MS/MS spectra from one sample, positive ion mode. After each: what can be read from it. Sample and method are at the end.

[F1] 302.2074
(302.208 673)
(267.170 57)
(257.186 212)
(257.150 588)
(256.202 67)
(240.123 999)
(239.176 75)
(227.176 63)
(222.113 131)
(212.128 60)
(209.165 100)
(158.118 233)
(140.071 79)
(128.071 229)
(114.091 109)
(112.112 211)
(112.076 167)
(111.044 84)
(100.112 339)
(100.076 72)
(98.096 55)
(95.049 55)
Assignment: Ion formula probably C14H28N3O4+. The call may need more than this one scan. Estimated probability 0.60. Eluted at 84 s.
Peak assignments: 95.049 C6H7O+ | 98.096 C6H12N+ | 100.076 C5H10NO+ | 100.112 C6H14N+ | 111.044 C6H7O2+ | 112.076 C6H10NO+ | 112.112 C7H14N+ | 114.091 C6H12NO+ | 140.071 C7H10NO2+ | 158.118 C8H16NO2+ | 209.165 C12H21N2O+ loss of C2H7NO3 | 212.128 C11H18NO3+ loss of C3H10N2O | 227.176 C12H23N2O2+ loss of C2H5NO2 | 239.176 C13H23N2O2+ loss of CH5NO2 | 256.202 C13H26N3O2+ loss of CH2O2 | 257.150 C12H21N2O4+ loss of C2H7N | 257.186 C13H25N2O3+ loss of CH3NO | 267.170 C14H23N2O3+ loss of H2O + NH3 | 302.208 precursor

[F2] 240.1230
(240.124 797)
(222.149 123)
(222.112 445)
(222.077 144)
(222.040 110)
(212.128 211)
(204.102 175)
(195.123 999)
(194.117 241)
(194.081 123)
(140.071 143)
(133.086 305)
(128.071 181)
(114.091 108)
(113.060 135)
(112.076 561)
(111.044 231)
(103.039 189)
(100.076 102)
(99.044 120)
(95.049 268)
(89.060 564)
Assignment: Composition C12H18NO4+; not identified further. Estimated probability 1.00. Eluted at 107 s.
Peak assignments: 89.060 C4H9O2+ | 95.049 C6H7O+ | 99.044 C5H7O2+ | 100.076 C5H10NO+ | 103.039 C4H7O3+ | 111.044 C6H7O2+ | 112.076 C6H10NO+ | 113.060 C6H9O2+ | 114.091 C6H12NO+ | 133.086 C6H13O3+ | 140.071 C7H10NO2+ | 194.081 C10H12NO3+ loss of C2H6O | 194.117 C11H16NO2+ loss of CH2O2 | 204.102 C12H14NO2+ loss of 2 H2O | 212.128 C11H18NO3+ loss of CO | 222.112 C12H16NO3+ loss of H2O | 240.124 precursor

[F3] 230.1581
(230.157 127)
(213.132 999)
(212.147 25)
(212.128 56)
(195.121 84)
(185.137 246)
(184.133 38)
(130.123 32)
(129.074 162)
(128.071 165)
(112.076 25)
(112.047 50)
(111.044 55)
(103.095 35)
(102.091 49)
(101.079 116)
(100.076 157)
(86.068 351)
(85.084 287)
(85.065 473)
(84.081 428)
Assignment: Composition C11H21N2O3+; not identified further. The selected precursor is its M+1 isotope peak. Eluted at 132 s.

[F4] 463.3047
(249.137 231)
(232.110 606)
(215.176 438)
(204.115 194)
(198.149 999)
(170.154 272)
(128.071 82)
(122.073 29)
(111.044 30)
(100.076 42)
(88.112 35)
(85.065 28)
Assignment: By mass alone: 170.154 C10H20NO+. Candidate ion formulas, none certain: C26H40N4NaO2+, score 0.10. Eluted at 291 s.

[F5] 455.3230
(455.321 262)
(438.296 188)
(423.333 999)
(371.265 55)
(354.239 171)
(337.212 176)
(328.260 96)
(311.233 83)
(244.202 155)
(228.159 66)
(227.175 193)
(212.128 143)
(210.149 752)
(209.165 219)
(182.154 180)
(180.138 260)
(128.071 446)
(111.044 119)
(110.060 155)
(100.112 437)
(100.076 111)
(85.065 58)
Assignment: Composition C23H43N4O5+; not identified further. Estimated probability 0.97. Eluted at 268 s.
Peak assignments: 85.065 C5H9O+ | 100.076 C5H10NO+ | 100.112 C6H14N+ | 110.060 C6H8NO+ | 111.044 C6H7O2+ | 180.138 C11H18NO+ | 182.154 C11H20NO+ | 209.165 C12H21N2O+ | 210.149 C12H20NO2+ | 212.128 C11H18NO3+ | 227.175 C12H23N2O2+ | 228.159 C12H22NO3+ | 244.202 C12H26N3O2+ | 311.233 C17H31N2O3+ | 328.260 C17H34N3O3+ | 337.212 C18H29N2O4+ | 354.239 C18H32N3O4+ | 371.265 C18H35N4O4+ loss of C5H8O | 438.296 C23H40N3O5+ loss of NH3 | 455.321 precursor

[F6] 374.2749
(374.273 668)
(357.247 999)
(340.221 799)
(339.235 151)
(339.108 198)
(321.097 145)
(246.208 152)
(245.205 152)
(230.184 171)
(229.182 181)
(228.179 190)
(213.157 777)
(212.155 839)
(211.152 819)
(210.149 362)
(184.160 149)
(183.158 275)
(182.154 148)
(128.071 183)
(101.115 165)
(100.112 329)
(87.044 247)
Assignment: Ion formula probably C16H40NO8+. Another ion of the same compound would help confirm this. Eluted at 203 s.

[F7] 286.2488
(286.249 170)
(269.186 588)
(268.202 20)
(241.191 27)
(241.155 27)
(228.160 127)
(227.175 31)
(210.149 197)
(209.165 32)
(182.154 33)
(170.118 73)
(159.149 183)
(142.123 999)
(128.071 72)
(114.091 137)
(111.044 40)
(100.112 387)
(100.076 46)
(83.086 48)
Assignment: By mass alone: 170.118 C9H16NO2+, 159.149 C8H19N2O+, 142.123 C8H16NO+, 114.091 C6H12NO+, 100.112 C6H14N+. Eluted at 178 s.

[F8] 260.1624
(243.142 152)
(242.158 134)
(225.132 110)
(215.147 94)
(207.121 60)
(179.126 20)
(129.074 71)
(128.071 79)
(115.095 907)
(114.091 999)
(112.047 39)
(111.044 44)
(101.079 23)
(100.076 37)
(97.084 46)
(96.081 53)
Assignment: By mass alone: 114.091 C6H12NO+, 96.081 C6H10N+. Eluted at 171 s.

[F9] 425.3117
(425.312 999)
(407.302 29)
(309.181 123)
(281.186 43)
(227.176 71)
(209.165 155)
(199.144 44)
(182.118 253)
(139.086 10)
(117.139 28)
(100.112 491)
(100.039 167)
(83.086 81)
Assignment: Ion C22H41N4O4+, likely [M+H]+ of C22H40N4O4; structure open. Class: Lactams. Estimated probability 0.74. Eluted at 237 s.
Peak assignments: 83.086 C6H11+ | 100.039 C4H6NO2+ | 100.112 C6H14N+ | 117.139 C6H17N2+ | 182.118 C10H16NO2+ | 199.144 C10H19N2O2+ | 209.165 C12H21N2O+ | 227.176 C12H23N2O2+ | 281.186 C15H25N2O3+ | 309.181 C16H25N2O4+ | 407.302 C22H39N4O3+ loss of H2O | 425.312 precursor

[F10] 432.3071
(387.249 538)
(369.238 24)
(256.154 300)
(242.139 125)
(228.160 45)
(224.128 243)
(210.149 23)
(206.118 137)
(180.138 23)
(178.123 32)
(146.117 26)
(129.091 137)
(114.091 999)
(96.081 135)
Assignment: Ion C21H42N3O6+, likely [M+NH4]+ of C21H38N2O6; structure open. Estimated probability 0.78. Eluted at 329 s.
Peak assignments: 96.081 C6H10N+ | 114.091 C6H12NO+ | 129.091 C7H13O2+ | 206.118 C12H16NO2+ | 224.128 C12H18NO3+ | 228.160 C12H22NO3+ | 242.139 C12H20NO4+ | 256.154 C13H22NO4+ | 387.249 C19H35N2O6+ loss of C2H7N

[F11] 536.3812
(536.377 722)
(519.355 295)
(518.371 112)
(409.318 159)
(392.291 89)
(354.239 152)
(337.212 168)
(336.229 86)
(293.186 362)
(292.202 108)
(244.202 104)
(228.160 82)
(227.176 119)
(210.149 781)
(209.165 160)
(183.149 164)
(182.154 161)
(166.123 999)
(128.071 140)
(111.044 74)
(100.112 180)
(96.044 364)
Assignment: Precursor loses NH3 to 519.355, H2O to 518.371. By mass alone: 166.123 C10H16NO+, 111.044 C6H7O2+, 100.112 C6H14N+, 96.044 C5H6NO+. Eluted at 315 s.

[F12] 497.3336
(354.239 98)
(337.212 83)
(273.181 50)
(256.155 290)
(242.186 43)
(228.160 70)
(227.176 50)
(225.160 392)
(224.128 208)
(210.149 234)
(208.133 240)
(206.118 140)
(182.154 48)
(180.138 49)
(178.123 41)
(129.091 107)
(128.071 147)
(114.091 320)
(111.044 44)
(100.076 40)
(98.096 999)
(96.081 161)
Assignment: Ion formula probably C25H45N4O6+. Estimated probability 0.57. Eluted at 322 s.
Peak assignments: 96.081 C6H10N+ | 98.096 C6H12N+ | 111.044 C6H7O2+ | 114.091 C6H12NO+ | 129.091 C7H13O2+ | 178.123 C11H16NO+ | 180.138 C11H18NO+ | 182.154 C11H20NO+ | 206.118 C12H16NO2+ | 208.133 C12H18NO2+ | 210.149 C12H20NO2+ | 224.128 C12H18NO3+ | 225.160 C12H21N2O2+ | 227.176 C12H23N2O2+ | 228.160 C12H22NO3+ | 242.186 C12H24N3O2+ | 256.155 C13H22NO4+ | 273.181 C13H25N2O4+ | 337.212 C18H29N2O4+ | 354.239 C18H32N3O4+

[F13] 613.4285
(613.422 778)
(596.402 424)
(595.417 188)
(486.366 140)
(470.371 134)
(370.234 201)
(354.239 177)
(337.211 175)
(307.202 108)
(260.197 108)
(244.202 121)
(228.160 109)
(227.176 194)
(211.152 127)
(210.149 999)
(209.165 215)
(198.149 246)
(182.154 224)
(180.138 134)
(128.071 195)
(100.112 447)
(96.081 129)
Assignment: Precursor loses NH3 to 596.402, H2O to 595.417. By mass alone: 100.112 C6H14N+, 96.081 C6H10N+. Eluted at 259 s.

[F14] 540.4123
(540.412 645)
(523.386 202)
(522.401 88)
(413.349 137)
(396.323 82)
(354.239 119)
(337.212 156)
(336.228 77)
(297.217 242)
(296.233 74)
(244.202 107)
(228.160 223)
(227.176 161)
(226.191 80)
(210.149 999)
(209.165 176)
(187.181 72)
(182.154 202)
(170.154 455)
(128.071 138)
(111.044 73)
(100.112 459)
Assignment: Ion formula probably C28H54N5O5+. Estimated probability 0.81. Eluted at 317 s.
Peak assignments: 100.112 C6H14N+ | 111.044 C6H7O2+ | 170.154 C10H20NO+ | 182.154 C11H20NO+ | 187.181 C10H23N2O+ | 209.165 C12H21N2O+ | 210.149 C12H20NO2+ | 226.191 C12H24N3O+ | 227.176 C12H23N2O2+ | 228.160 C12H22NO3+ | 244.202 C12H26N3O2+ | 296.233 C16H30N3O2+ | 297.217 C16H29N2O3+ | 336.228 C18H30N3O3+ | 337.212 C18H29N2O4+ | 354.239 C18H32N3O4+ | 396.323 C22H42N3O3+ | 413.349 C22H45N4O3+ | 522.401 C28H52N5O4+ loss of H2O | 523.386 C28H51N4O5+ loss of NH3 | 540.412 precursor

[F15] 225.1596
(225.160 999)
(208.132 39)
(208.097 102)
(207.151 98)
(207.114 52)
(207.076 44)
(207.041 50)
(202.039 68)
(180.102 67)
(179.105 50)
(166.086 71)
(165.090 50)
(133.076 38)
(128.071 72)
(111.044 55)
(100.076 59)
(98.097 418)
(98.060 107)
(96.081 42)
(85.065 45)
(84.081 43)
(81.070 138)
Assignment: Ion C12H21N2O2+, likely [M+H]+ of C12H20N2O2; structure open. Estimated probability 0.85. Eluted at 68 s.
Peak assignments: 81.070 C6H9+ | 84.081 C5H10N+ | 85.065 C5H9O+ | 96.081 C6H10N+ | 98.060 C5H8NO+ | 98.097 C6H12N+ | 100.076 C5H10NO+ | 111.044 C6H7O2+ | 165.090 C10H13O2+ loss of C2H8N2 | 166.086 C9H12NO2+ loss of C3H9N | 180.102 C10H14NO2+ loss of C2H7N | 208.132 C12H18NO2+ loss of NH3 | 225.160 precursor

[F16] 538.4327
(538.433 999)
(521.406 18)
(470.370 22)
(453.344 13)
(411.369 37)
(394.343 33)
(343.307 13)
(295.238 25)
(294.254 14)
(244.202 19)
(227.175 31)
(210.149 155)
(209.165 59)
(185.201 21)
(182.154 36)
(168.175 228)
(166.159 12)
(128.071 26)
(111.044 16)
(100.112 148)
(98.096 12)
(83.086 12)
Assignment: Ion formula probably C29H56N5O4+. Estimated probability 0.85. Eluted at 261 s.
Peak assignments: 83.086 C6H11+ | 98.096 C6H12N+ | 100.112 C6H14N+ | 111.044 C6H7O2+ | 166.159 C11H20N+ | 168.175 C11H22N+ | 182.154 C11H20NO+ | 185.201 C11H25N2+ | 209.165 C12H21N2O+ | 210.149 C12H20NO2+ | 227.175 C12H23N2O2+ | 244.202 C12H26N3O2+ | 294.254 C17H32N3O+ | 295.238 C17H31N2O2+ | 343.307 C18H39N4O2+ | 394.343 C23H44N3O2+ | 411.369 C23H47N4O2+ | 453.344 C24H45N4O4+ loss of C5H11N | 470.370 C24H48N5O4+ loss of C5H8 | 521.406 C29H53N4O4+ loss of NH3 | 538.433 precursor

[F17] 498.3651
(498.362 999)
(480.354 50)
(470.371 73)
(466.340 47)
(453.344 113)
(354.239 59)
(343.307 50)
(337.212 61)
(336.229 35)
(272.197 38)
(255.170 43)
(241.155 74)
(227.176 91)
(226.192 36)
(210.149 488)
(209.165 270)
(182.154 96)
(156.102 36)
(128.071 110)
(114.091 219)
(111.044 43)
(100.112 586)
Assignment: Precursor loses CO to 470.371, CH3NO to 453.344. By mass alone: 156.102 C8H14NO2+, 114.091 C6H12NO+, 111.044 C6H7O2+, 100.112 C6H14N+. Eluted at 234 s.

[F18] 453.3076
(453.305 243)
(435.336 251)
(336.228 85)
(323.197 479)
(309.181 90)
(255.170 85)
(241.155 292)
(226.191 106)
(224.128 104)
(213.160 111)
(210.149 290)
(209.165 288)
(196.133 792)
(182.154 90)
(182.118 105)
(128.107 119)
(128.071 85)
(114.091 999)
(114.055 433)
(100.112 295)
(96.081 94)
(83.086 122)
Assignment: Ion formula probably C23H41N4O5+. Estimated probability 0.53. Eluted at 307 s.
Peak assignments: 83.086 C6H11+ | 96.081 C6H10N+ | 100.112 C6H14N+ | 114.055 C5H8NO2+ | 114.091 C6H12NO+ | 128.107 C7H14NO+ | 182.118 C10H16NO2+ | 182.154 C11H20NO+ | 196.133 C11H18NO2+ | 209.165 C12H21N2O+ | 210.149 C12H20NO2+ | 213.160 C11H21N2O2+ | 224.128 C12H18NO3+ | 226.191 C12H24N3O+ | 241.155 C12H21N2O3+ | 255.170 C13H23N2O3+ | 309.181 C16H25N2O4+ | 323.197 C17H27N2O4+ | 336.228 C18H30N3O3+ | 453.305 precursor

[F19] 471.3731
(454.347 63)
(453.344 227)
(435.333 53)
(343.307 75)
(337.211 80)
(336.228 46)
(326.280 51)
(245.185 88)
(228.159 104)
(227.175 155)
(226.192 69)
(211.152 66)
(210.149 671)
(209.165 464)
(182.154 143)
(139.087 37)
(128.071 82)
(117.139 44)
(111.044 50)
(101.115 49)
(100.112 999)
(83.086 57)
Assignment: By mass alone: 100.112 C6H14N+, 83.086 C6H11+. Candidate ion formulas, none certain: C25H51N4O2S+, score 0.35. Eluted at 192 s.

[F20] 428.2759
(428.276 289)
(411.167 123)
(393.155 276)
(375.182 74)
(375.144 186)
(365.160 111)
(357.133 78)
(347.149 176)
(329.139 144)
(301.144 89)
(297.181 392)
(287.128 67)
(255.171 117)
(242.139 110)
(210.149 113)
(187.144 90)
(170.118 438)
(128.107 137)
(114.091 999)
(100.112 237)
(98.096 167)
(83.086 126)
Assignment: Ion formula probably C21H38N3O6+. Another ion of the same compound would help confirm this. Estimated probability 0.69. Eluted at 317 s.
Peak assignments: 83.086 C6H11+ | 98.096 C6H12N+ | 100.112 C6H14N+ | 114.091 C6H12NO+ | 128.107 C7H14NO+ | 170.118 C9H16NO2+ | 187.144 C9H19N2O2+ | 210.149 C12H20NO2+ | 242.139 C12H20NO4+ | 255.171 C13H23N2O3+ | 297.181 C15H25N2O4+ | 428.276 precursor

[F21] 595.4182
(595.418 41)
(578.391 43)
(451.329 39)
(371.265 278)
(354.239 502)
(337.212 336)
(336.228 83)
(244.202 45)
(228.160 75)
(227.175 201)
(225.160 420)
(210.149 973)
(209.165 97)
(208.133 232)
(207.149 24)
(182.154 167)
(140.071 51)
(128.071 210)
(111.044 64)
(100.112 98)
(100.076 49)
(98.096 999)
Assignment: Ion formula probably C30H55N6O6+. Estimated probability 0.57. Eluted at 270 s.
Peak assignments: 98.096 C6H12N+ | 100.076 C5H10NO+ | 100.112 C6H14N+ | 111.044 C6H7O2+ | 140.071 C7H10NO2+ | 182.154 C11H20NO+ | 208.133 C12H18NO2+ | 209.165 C12H21N2O+ | 210.149 C12H20NO2+ | 225.160 C12H21N2O2+ | 227.175 C12H23N2O2+ | 228.160 C12H22NO3+ | 244.202 C12H26N3O2+ | 336.228 C18H30N3O3+ | 337.212 C18H29N2O4+ | 354.239 C18H32N3O4+ | 371.265 C18H35N4O4+ | 578.391 C30H52N5O6+ loss of NH3 | 595.418 precursor
Ranked candidates for C30H51N5O6 [M+NH4]+: 0.13 CC(C)NC(=O)Nc1ccc2c(c1)C(=O)N(C(C)CO)CC(C)C(CN(C)C(=O)NC(C)C)OCCCCC(C)O2 | 0.87 none of these

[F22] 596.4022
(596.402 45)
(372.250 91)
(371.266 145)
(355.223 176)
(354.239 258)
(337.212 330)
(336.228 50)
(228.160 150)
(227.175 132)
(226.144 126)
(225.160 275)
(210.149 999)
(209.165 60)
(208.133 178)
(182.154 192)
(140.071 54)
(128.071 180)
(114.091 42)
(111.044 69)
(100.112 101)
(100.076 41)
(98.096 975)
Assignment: Ion formula probably C30H54N5O7+. Estimated probability 0.81. Eluted at 294 s.
Peak assignments: 98.096 C6H12N+ | 100.076 C5H10NO+ | 100.112 C6H14N+ | 111.044 C6H7O2+ | 114.091 C6H12NO+ | 140.071 C7H10NO2+ | 182.154 C11H20NO+ | 208.133 C12H18NO2+ | 209.165 C12H21N2O+ | 210.149 C12H20NO2+ | 225.160 C12H21N2O2+ | 226.144 C12H20NO3+ | 227.175 C12H23N2O2+ | 228.160 C12H22NO3+ | 336.228 C18H30N3O3+ | 337.212 C18H29N2O4+ | 354.239 C18H32N3O4+ | 355.223 C18H31N2O5+ | 371.266 C18H35N4O4+ | 372.250 C18H34N3O5+ | 596.402 precursor

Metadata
Source given for the study: environmental samples
Acquired on: Q Exactive
Study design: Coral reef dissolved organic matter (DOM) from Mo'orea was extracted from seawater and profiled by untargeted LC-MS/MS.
Setting: coral reef, Mo'orea
Method: Q Exactive LC-MS/MS, PPL extract
Material: seawater DOM (PPL extract)
Dataset: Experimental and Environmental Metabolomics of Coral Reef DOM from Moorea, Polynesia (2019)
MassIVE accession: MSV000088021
